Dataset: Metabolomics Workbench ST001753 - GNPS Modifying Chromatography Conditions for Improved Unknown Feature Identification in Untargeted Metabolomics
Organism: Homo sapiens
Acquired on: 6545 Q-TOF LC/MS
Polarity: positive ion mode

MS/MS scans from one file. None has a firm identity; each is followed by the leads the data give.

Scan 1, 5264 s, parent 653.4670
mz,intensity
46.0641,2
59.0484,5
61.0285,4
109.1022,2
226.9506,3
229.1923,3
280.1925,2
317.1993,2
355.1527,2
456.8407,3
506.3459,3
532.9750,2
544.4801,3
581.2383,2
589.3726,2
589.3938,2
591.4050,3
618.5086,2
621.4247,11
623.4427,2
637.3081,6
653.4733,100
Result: By mass alone: 109.1022 C8H13+, 61.0285 C2H5O2+, 59.0484 C3H7O+, 46.0641 C2H8N+.

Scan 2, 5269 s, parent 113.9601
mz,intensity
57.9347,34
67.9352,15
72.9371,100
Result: Likely inorganic or metal-containing ion. Confidence 0.80.

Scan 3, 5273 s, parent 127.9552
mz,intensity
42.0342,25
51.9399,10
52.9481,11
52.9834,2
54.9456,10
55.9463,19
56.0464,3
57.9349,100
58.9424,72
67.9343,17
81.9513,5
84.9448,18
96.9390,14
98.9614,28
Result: Likely inorganic or metal-containing ion. Confidence 0.80.

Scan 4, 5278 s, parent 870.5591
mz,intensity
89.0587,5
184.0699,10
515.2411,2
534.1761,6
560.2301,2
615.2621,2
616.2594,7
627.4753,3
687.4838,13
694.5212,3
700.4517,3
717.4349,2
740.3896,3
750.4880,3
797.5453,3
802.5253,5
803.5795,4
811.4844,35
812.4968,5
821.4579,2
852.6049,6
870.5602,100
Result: A weak lead: PC 40:7;O, C48H82NO9P, [M+Na]+. This scan alone may not settle the call. Confidence 0.69.
Peak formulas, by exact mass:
  m/z 616.2594 C30H44NNaO9P+
  m/z 803.5795 C47H82NO7P+•
  m/z 811.4844 C45H73NaO9P+ loss of C3H9N
  m/z 812.4968 C45H74NaO9P+•
  m/z 870.5602 C48H82NNaO9P+ (precursor)

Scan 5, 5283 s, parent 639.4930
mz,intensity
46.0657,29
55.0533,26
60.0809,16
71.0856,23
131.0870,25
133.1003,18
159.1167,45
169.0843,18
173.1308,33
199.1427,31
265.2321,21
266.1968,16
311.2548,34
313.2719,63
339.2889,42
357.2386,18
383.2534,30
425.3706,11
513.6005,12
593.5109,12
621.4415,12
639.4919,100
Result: By mass alone: 159.1167 C12H15+, 71.0856 C5H11+, 60.0809 C3H10N+, 55.0533 C4H7+, 46.0657 C2H8N+.

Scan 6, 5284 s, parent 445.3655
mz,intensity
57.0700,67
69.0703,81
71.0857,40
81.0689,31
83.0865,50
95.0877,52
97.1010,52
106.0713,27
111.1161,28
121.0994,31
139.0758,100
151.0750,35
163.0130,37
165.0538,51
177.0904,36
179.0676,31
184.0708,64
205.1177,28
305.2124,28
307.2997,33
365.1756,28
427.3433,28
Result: Candidate ion formulas, none certain: C24H49N2O5+ 0.09. By mass alone: 111.1161 C8H15+, 97.1010 C7H13+, 83.0865 C6H11+, 71.0857 C5H11+, 69.0703 C5H9+, 57.0700 C4H9+.

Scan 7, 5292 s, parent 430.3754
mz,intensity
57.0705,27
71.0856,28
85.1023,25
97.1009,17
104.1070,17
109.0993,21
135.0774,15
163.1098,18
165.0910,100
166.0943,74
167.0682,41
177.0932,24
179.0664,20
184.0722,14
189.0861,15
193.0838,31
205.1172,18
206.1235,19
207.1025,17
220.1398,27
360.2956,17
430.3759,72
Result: By mass alone: 104.1070 C5H14NO+, 97.1009 C7H13+, 85.1023 C6H13+, 71.0856 C5H11+, 57.0705 C4H9+. Possible markers: 104.1070 (choline).

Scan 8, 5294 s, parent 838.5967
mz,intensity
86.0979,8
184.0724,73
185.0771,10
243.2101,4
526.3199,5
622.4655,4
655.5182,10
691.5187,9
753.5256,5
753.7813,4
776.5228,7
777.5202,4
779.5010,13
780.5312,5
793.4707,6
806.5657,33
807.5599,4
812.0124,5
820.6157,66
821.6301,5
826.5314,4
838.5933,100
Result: Tentative composition C47H85NO9P+. Confidence 0.57.
Peak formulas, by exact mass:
  m/z 184.0724 C5H15NO4P+
  m/z 243.2101 C18H27+
  m/z 753.5256 C46H74O6P+ loss of CH11NO3
  m/z 776.5228 C44H75NO8P+ loss of C3H10O
  m/z 806.5657 C46H81NO8P+ loss of CH4O
  m/z 838.5933 C47H85NO9P+ (precursor)

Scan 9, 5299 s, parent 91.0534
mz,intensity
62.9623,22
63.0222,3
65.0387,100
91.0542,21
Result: Tentative composition C7H7+. Confidence 0.82.
Peak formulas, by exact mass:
  m/z 65.0387 C5H5+ loss of C2H2
  m/z 91.0542 C7H7+ (precursor)

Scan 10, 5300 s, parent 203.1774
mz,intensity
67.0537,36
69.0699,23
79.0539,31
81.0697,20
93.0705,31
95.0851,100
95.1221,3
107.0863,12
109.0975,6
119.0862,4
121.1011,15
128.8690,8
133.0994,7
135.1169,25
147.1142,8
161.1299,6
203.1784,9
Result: Candidate ion formulas, none certain: C13H24Na+ 0.11. By mass alone: 95.0851 C7H11+, 81.0697 C6H9+, 79.0539 C6H7+, 69.0699 C5H9+, 67.0537 C5H7+.

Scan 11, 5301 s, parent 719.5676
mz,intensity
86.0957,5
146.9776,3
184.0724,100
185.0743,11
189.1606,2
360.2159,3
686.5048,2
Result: Ion C39H80N2O7P+, likely [M+H]+ of C39H79N2O7P; structure open. Confidence 0.89.
Peak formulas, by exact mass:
  m/z 86.0957 C5H12N+
  m/z 184.0724 C5H15NO4P+

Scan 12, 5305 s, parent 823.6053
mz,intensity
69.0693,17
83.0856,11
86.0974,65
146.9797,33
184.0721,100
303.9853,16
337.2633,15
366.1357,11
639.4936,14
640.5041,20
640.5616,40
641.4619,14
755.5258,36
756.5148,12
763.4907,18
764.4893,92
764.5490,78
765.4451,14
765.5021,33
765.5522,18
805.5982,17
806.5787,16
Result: Neutral losses: NH3 to 806.5787. By mass alone: 86.0974 C5H12N+, 83.0856 C6H11+, 69.0693 C5H9+.

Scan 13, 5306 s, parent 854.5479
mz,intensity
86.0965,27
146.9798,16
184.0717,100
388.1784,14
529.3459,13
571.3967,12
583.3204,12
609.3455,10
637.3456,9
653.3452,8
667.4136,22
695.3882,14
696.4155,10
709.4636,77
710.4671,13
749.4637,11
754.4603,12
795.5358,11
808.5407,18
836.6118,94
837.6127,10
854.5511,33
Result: Neutral losses: CH2O2 to 808.5407. By mass alone: 86.0965 C5H12N+.

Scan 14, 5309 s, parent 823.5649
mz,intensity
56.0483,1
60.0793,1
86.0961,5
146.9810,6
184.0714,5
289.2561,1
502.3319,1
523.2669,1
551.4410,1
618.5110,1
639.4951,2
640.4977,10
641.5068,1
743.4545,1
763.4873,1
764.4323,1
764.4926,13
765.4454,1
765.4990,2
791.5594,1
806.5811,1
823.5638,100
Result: Neutral losses: C3H9N to 764.4926. By mass alone: 86.0961 C5H12N+, 56.0483 C3H6N+.

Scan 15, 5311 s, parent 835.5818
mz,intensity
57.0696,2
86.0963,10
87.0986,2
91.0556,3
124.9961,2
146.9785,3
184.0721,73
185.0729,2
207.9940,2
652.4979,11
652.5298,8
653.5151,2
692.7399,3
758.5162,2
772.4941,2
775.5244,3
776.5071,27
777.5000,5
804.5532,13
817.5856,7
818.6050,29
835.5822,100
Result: Neutral losses: C3H9N to 776.5071. By mass alone: 86.0963 C5H12N+.

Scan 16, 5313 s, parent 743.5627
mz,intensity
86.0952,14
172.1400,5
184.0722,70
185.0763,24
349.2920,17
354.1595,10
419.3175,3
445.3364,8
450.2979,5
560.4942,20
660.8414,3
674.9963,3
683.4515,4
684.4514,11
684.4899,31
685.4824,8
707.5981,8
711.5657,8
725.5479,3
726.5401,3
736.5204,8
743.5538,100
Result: Neutral losses: C3H9N to 684.4899. By mass alone: 86.0952 C5H12N+.

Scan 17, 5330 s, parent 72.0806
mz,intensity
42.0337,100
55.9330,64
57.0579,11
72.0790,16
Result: Tentative composition C4H10N+. Confidence 0.89.
Peak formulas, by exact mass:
  m/z 42.0337 C2H4N+ loss of C2H6
Possible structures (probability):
  Dimethylethanolamine, CN(C)CCO as [M+H-H2O]+: 24%
  1,2-dimethylaziridine, CC1CN1C as [M+H]+: 4%
  something else: 72%

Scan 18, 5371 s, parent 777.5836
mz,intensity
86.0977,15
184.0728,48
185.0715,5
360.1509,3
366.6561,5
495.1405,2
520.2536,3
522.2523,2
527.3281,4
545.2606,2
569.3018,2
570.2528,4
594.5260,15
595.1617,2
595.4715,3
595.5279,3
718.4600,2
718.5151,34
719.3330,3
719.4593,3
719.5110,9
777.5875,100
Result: Tentative composition C43H83N2NaO6P+. Confidence 0.62.
Peak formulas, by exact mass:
  m/z 594.5260 C40H68NO2+
  m/z 718.5151 C40H74NNaO6P+ loss of C3H9N
  m/z 719.5110 C39H73N2NaO6P+ loss of C4H10
  m/z 777.5875 C43H83N2NaO6P+ (precursor)

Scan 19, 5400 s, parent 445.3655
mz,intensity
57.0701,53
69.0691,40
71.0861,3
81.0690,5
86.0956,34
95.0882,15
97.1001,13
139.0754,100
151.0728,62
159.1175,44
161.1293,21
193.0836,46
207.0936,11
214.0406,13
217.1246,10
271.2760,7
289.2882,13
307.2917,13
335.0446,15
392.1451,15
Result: By mass alone: 159.1175 C12H15+, 97.1001 C7H13+, 86.0956 C5H12N+, 69.0691 C5H9+, 57.0701 C4H9+. Possible markers: 86.0956 (leucine or isoleucine immonium).

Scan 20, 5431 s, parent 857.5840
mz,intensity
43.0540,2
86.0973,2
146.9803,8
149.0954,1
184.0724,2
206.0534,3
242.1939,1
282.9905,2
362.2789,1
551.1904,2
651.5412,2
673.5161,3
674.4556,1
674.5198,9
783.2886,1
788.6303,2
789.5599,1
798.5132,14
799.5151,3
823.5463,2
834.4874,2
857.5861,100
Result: Neutral losses: C3H9N to 798.5132. By mass alone: 86.0973 C5H12N+, 43.0540 C3H7+.

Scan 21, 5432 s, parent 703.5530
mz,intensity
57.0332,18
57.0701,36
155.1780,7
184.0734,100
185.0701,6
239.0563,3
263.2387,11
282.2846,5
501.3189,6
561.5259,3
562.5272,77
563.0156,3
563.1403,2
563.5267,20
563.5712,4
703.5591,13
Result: Candidate ion formulas, none certain: C42H76N2O4P+ 0.08. By mass alone: 155.1780 C11H23+, 57.0701 C4H9+, 57.0332 C3H5O+.

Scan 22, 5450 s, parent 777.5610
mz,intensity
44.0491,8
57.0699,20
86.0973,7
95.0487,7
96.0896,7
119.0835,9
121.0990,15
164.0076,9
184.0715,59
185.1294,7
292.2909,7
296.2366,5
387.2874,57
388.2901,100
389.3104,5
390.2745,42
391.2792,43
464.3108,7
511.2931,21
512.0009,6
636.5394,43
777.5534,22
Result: Neutral losses: C2H8NO4P to 636.5394. By mass alone: 86.0973 C5H12N+, 57.0699 C4H9+, 44.0491 C2H6N+.
